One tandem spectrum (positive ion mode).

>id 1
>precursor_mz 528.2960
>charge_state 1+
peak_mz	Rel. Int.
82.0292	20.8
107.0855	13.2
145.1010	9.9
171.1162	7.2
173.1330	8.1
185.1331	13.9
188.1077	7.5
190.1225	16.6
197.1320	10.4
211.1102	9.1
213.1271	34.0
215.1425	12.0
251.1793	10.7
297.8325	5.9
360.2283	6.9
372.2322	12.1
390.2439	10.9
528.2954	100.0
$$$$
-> Low-mass fragments fit 173.1330 C13H17+, 171.1162 C13H15+, 145.1010 C11H13+, 107.0855 C8H11+, 82.0292 C4H4NO+. Candidate ion formulas, none certain: C31H43KN3O2+, score 0.41. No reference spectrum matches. Observed at 2.5 min.

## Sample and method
MS platform: LTQ Orbitrap
Preparation in this study: Pure compounds analysed by LC-MS/MS on an LTQ Orbitrap in positive ion mode.
This injection: run type: standard; material: pure plant-isolated natural compound; method: LTQ Orbitrap, positive mode
Study: MSMS-Chooser-[PF078-Stds-01]
Tags: Natural produtcs, Plant isolated compounds, Pure compounds
